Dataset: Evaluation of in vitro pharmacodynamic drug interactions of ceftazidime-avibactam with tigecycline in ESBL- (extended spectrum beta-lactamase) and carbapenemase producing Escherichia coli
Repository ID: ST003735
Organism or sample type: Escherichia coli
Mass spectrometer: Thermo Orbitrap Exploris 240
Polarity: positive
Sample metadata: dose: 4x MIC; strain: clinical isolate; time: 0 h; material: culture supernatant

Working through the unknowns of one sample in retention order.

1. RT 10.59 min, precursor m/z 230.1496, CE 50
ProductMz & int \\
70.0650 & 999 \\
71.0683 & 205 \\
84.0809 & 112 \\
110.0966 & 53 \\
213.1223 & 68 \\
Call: Ion C10H20N3O3+, likely [M+H]+ of C10H19N3O3; structure open. (p = 0.89) The spectrum may be mixed.
Peaks: 70.0650: C4H8N+; 84.0809: C5H10N+; 110.0966: C7H12N+; 213.1223: C10H17N2O3+ (loss of NH3)

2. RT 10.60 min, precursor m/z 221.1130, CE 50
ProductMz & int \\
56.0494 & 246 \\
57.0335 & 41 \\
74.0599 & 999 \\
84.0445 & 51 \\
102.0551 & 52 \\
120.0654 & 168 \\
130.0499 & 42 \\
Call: [M+H]+ of C8H16N2O5; a weak lead is threonyl-threonine, CC(O)C(N)C(=O)NC(C(=O)O)C(C)O or something close to it. (p = 0.67).
Possible structures for C8H16N2O5 [M+H]+ (probability): threonyl-threonine, CC(O)C(N)C(=O)NC(C(=O)O)C(C)O (67%); CC(O)C(N)C(=O)OC(C)C(N)C(=O)O (3%); something else (30%)
Peaks: 56.0494: C3H6N+; 57.0335: C3H5O+; 74.0599: C3H8NO+; 84.0445: C4H6NO+; 102.0551: C4H8NO2+; 120.0654: C4H10NO3+; 130.0499: C5H8NO3+ (loss of C3H9NO2)

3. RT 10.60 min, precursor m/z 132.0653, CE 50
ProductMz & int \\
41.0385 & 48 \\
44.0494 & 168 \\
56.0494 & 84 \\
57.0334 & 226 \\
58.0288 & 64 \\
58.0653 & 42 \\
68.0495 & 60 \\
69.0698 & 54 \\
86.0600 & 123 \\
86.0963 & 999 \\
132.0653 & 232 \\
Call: Ion formula C5H10NO3+; adduct and structure open. Some main peaks are unassigned, so the spectrum may be mixed. The spectrum may be mixed.

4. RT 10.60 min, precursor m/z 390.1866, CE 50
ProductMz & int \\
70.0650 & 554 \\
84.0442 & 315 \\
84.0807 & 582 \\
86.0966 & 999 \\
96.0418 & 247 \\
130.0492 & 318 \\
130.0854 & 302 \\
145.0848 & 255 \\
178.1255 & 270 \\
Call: Ion C16H28N3O8+, likely [M+H]+ of C16H27N3O8; structure open. A better scan would help confirm this. (p = 0.93) The spectrum may be mixed.
Possible structures for C16H27N3O8 [M+H]+ (probability): Leu-Glu-Glu, CC(C)CC(N)C(=O)NC(CCC(=O)O)C(=O)NC(CCC(=O)O)C(=O)O (15%); Ile-Glu-Glu, CCC(C)C(N)C(=O)NC(CCC(=O)O)C(=O)NC(CCC(=O)O)C(=O)O (7%); something else (78%)
Peaks: 70.0650: C4H8N+; 84.0442: C4H6NO+; 84.0807: C5H10N+; 86.0966: C5H12N+; 130.0492: C5H8NO3+; 130.0854: C6H12NO2+

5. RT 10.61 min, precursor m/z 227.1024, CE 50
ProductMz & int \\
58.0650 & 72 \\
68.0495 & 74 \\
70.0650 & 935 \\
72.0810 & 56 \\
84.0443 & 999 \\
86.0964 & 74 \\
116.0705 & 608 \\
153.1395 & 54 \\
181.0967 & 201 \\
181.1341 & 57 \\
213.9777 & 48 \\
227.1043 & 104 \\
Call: [M+H]+ of C10H14N2O4; probably PyroGlu-Pro, O=C1CCC(C(=O)N2CCCC2C(=O)O)N1 or a near isomer. (p = 0.81).
Possible structures (probability): PyroGlu-Pro, O=C1CCC(C(=O)N2CCCC2C(=O)O)N1 as [M+H]+ (41%); Glu-Pro, NC(CCC(=O)O)C(=O)N1CCCC1C(=O)O as [M+H-H2O]+ (6%); something else (53%)
Peaks: 58.0650: C3H8N+; 68.0495: C4H6N+; 70.0650: C4H8N+; 72.0810: C4H10N+; 84.0443: C4H6NO+; 86.0964: C5H12N+; 116.0705: C5H10NO2+; 181.0967: C9H13N2O2+ (loss of CH2O2); 227.1043: C10H15N2O4+ precursor

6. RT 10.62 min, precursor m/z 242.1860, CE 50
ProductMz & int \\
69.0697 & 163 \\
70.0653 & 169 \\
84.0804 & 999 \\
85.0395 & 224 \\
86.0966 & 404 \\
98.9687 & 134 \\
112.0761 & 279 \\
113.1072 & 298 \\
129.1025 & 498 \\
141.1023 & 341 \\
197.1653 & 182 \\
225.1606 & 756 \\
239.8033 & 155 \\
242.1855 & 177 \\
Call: Ion C12H24N3O2+, likely [M+H]+ of C12H23N3O2; structure open. (p = 0.75).
Possible structures for C12H23N3O2 [M+H]+ (probability): 3-(4-aminobutyl)-6-(2-methylpropyl)piperazine-2,5-dione, CC(C)CC1NC(=O)C(CCCCN)NC1=O (24%); 3-(4-aminobutyl)-6-[(2S)-butan-2-yl]piperazine-2,5-dione, CCC(C)C1NC(=O)C(CCCCN)NC1=O (in silico) (4%); something else (72%)
Peaks: 69.0697: C5H9+; 70.0653: C4H8N+; 84.0804: C5H10N+; 85.0395: C3H5N2O+; 86.0966: C5H12N+; 112.0761: C6H10NO+; 113.1072: C6H13N2+; 129.1025: C6H13N2O+; 141.1023: C7H13N2O+; 197.1653: C11H21N2O+ (loss of CH3NO); 242.1855: C12H24N3O2+ precursor

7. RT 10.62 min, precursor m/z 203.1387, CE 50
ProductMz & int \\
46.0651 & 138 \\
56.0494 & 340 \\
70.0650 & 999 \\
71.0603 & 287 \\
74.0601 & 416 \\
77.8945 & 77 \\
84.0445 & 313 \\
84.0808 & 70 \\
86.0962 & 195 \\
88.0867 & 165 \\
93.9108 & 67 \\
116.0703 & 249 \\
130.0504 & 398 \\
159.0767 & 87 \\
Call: Ion C9H19N2O3+, likely [M+H]+ of C9H18N2O3; structure open. (p = 0.90) The spectrum may be mixed.
Peaks: 46.0651: C2H8N+; 56.0494: C3H6N+; 70.0650: C4H8N+; 71.0603: C3H7N2+; 74.0601: C3H8NO+; 84.0445: C4H6NO+; 84.0808: C5H10N+; 86.0962: C5H12N+; 116.0703: C5H10NO2+ (loss of C4H9NO); 130.0504: C5H8NO3+ (loss of C4H11N); 159.0767: C6H11N2O3+ (loss of C3H8)

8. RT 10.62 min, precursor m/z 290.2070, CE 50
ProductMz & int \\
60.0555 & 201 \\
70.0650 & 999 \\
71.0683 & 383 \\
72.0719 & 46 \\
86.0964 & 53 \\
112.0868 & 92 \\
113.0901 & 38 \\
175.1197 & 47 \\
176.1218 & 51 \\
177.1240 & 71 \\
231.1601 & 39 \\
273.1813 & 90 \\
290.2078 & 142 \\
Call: Ion formula probably C13H28N3O4+. (p = 0.53).
Peaks: 70.0650: C4H8N+; 86.0964: C5H12N+; 112.0868: C5H10N3+; 177.1240: C7H17N2O3+; 273.1813: C13H25N2O4+ (loss of NH3); 290.2078: C13H28N3O4+ precursor
